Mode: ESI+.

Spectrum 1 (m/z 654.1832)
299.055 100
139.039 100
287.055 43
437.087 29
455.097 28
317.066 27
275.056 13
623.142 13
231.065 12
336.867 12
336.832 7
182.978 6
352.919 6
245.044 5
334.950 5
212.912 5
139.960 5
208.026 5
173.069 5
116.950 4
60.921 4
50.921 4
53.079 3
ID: Neutral losses: CH5N to 623.142. Small ions: 139.039 C7H7O3+. Candidate ion formulas, none certain: C33H36NO9S2+, score 0.17. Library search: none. Elutes at 1.9 min.

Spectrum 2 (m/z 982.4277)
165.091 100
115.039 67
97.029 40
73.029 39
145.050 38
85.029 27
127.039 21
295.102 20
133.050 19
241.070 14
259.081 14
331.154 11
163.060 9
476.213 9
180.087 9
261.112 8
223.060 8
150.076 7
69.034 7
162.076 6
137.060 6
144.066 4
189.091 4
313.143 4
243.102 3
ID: Small ions: 163.060 C6H11O5+, 127.039 C6H7O3+, 115.039 C5H7O3+, 97.029 C5H5O2+, 85.029 C4H5O2+, 73.029 C3H5O2+. No formula scored well. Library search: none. Elutes at 4.8 min.

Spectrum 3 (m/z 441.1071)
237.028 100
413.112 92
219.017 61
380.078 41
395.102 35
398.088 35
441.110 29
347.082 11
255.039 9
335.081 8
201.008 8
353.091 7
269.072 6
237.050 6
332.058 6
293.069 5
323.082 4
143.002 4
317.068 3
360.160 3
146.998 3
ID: Reads as metal adduct ion. (p = 0.54). Elutes at 5.0 min.

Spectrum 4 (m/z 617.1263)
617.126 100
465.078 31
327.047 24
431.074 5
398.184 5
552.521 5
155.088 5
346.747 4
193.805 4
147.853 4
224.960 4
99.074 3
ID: Best ion formula, uncertain: C30H26NaO13+. This scan alone may not settle the call. Elutes at 2.7 min.

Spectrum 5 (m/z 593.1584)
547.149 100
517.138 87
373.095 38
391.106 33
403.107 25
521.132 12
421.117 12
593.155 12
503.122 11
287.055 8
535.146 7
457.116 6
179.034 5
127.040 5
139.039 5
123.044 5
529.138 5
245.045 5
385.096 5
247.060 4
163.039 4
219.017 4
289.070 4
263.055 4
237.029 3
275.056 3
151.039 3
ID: Small ions: 139.039 C7H7O3+, 127.040 C6H7O3+, 123.044 C7H7O2+. No formula scored well. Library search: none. Elutes at 3.8 min.

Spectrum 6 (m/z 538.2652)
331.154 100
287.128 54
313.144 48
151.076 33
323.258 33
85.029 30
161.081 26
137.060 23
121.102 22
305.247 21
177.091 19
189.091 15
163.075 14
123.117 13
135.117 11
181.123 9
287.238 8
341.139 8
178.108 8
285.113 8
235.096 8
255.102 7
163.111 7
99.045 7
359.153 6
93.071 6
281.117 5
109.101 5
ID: Tentatively COc1cc(C2Oc3c(OC)cc(CCCO)cc3C2CO)ccc1OC1OC(C)C(O)C(OC)C1O or a related isomer (C27H36O10, [M+NH4]+). Class: 2-arylbenzofuran flavonoids. (p = 0.65). Elutes at 5.1 min.
Chance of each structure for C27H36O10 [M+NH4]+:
- COc1cc(C2Oc3c(OC)cc(CCCO)cc3C2CO)ccc1OC1OC(C)C(O)C(OC)C1O 65%
- COc1cc(C2Oc3c(OC)cc(CCCO)cc3C2COC2OC(C)C(O)C(OC)C2O)ccc1O (in silico) 3%
- none of these 32%

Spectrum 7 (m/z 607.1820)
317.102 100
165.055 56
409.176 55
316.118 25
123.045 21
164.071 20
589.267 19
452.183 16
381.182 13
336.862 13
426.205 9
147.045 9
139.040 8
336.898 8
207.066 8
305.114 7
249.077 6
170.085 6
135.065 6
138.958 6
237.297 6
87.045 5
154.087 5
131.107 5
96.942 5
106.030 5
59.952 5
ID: Ion C32H31O12+, likely [M+H]+ of C32H30O12; structure open. Class: Flavonoids. This scan alone may not settle the call. (p = 0.91). Elutes at 5.4 min.
Chance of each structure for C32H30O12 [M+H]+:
- CC(c1c(O)cc(O)c2c1OC(c1ccc(O)c(O)c1)C(O)C2)c1c(O)cc(O)c2c1OC(c1ccc(O)c(O)c1)C(O)C2 28%
- CC(c1c(O)cc2c(c1O)CC(O)C(c1ccc(O)c(O)c1)O2)c1c(O)cc(O)c2c1OC(c1ccc(O)c(O)c1)C(O)C2 13%
- CCc1c(O)cc(O)c2c1OC(c1ccc(O)c(O)c1)C(O)C2c1c(O)cc(O)c2c1OC(c1ccc(O)c(O)c1)C(O)C2 11%
- Cc1c(O)c(Cc2c(O)cc(O)c3c2OC(c2ccc(O)c(O)c2)C(O)C3)c(O)c2c1OC(c1ccc(O)c(O)c1)C(O)C2 4%
- none of these 44%

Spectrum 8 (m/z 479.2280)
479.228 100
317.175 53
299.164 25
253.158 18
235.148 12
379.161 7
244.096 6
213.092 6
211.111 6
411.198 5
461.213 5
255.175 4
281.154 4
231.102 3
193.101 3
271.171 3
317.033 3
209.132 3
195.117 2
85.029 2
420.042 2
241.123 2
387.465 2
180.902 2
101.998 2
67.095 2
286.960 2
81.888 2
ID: Neutral losses: C6H10O5 to 317.175, C6H12O6 to 299.164. Ion C25H35O9+, likely [M+H]+ of C25H34O9; structure open. (p = 0.84). Elutes at 4.1 min.

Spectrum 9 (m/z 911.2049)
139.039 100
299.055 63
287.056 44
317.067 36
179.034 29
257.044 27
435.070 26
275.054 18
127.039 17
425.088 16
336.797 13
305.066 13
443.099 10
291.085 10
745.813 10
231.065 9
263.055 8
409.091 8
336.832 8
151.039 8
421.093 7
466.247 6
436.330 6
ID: Small ions: 139.039 C7H7O3+, 127.039 C6H7O3+. No formula scored well. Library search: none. Elutes at 1.9 min.

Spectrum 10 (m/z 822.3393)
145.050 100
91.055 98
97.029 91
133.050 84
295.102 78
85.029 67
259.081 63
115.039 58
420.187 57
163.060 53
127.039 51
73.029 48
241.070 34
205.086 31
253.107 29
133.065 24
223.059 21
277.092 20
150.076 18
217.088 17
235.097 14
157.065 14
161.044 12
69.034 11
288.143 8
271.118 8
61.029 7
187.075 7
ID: Small ions: 145.050 C6H9O4+, 133.050 C5H9O4+, 127.039 C6H7O3+, 115.039 C5H7O3+, 97.029 C5H5O2+, 91.055 C7H7+, 85.029 C4H5O2+, 73.029 C3H5O2+. Commonly read as 91.055 (benzyl or tropylium), though other structures fit. No formula scored well. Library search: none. Elutes at 3.7 min.

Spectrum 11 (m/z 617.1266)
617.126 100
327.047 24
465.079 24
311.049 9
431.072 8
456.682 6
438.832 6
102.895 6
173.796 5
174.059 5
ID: Best ion formula, uncertain: C30H26NaO13+. This scan alone may not settle the call. (p = 0.82). Elutes at 2.0 min.

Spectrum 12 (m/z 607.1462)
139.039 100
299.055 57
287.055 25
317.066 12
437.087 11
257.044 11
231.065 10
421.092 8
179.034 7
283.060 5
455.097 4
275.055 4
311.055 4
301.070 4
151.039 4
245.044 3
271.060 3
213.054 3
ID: Small ions: 139.039 C7H7O3+. Candidate ion formulas, none certain: C31H27O13+, score 0.38. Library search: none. Elutes at 1.9 min.

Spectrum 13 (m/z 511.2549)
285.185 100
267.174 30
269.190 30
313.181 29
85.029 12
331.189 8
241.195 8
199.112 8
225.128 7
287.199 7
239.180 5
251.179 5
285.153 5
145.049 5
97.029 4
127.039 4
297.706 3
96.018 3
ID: Best ion formula, uncertain: C26H39O10+. (p = 0.90). Elutes at 5.4 min.
Chance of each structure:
- Canavalioside, CC1(C(=O)O)CCCC2(C)C1C(O)C(O)C13CC(O)(CCC21)C(O)(COC1OC(CO)C(O)C(O)C1O)C3 as [M+H-2H2O]+ 11%
- C=CC1(C)C=C(C(=O)OC2OC(CO)C(O)C(O)C2O)C2(CC1)OC(=O)C1C(C)(C)CCC(O)C12C as [M+H]+ 3%
- none of these 86%

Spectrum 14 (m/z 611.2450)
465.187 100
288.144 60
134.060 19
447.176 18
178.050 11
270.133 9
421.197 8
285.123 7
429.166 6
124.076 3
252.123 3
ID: Neutral losses: C6H10O4 to 465.187. Best ion formula, uncertain: C28H39N2O13+. Another ion of the same compound would help confirm this. (p = 0.58). Elutes at 4.9 min.

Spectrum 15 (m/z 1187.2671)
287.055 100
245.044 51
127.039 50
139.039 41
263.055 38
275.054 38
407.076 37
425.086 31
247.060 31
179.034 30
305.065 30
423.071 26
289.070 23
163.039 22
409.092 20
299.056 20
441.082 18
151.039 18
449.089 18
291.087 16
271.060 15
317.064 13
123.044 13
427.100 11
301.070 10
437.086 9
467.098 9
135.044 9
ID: Small ions: 139.039 C7H7O3+, 127.039 C6H7O3+, 123.044 C7H7O2+. No formula scored well. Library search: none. Elutes at 2.0 min.

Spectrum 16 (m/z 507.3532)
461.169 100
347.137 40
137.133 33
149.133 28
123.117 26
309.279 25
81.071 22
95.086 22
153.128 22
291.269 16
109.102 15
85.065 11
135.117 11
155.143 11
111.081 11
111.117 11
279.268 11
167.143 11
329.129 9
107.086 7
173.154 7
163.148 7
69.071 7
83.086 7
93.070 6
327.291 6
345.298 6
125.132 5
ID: Small ions: 153.128 C10H17O+, 149.133 C11H17+, 137.133 C10H17+, 123.117 C9H15+, 109.102 C8H13+, 95.086 C7H11+, 85.065 C5H9O+, 81.071 C6H9+. No formula scored well. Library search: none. Elutes at 5.0 min.

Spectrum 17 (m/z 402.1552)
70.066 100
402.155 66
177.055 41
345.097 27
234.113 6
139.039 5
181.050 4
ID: Best ion formula, uncertain: C21H24NO7+. (p = 0.65). Elutes at 1.9 min.
Chance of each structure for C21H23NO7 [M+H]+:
- Oc1cc(C2Oc3c(c(O)cc(O)c3C3CCN3C3CC3)CC2O)cc(O)c1O (in silico) 11%
- none of these 89%

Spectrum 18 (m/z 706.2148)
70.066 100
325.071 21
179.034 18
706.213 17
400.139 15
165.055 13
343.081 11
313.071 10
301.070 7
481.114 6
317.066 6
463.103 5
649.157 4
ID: Ion C36H36NO14+, likely [M+H]+ of C36H35NO14; structure open. This scan alone may not settle the call. (p = 0.74). Elutes at 1.9 min.

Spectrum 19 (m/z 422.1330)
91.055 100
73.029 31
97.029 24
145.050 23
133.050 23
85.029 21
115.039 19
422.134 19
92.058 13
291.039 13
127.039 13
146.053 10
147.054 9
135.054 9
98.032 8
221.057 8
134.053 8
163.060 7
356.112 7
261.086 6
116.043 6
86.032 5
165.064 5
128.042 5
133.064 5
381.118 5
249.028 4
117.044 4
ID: Small ions: 133.050 C5H9O4+, 127.039 C6H7O3+, 115.039 C5H7O3+, 97.029 C5H5O2+, 91.055 C7H7+, 85.029 C4H5O2+, 73.029 C3H5O2+. Commonly read as 91.055 (benzyl or tropylium), though other structures fit. No formula scored well. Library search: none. Elutes at 3.7 min.

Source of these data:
Species: Sequoiadendron giganteum
Instrument: Orbitrap Fusion
Run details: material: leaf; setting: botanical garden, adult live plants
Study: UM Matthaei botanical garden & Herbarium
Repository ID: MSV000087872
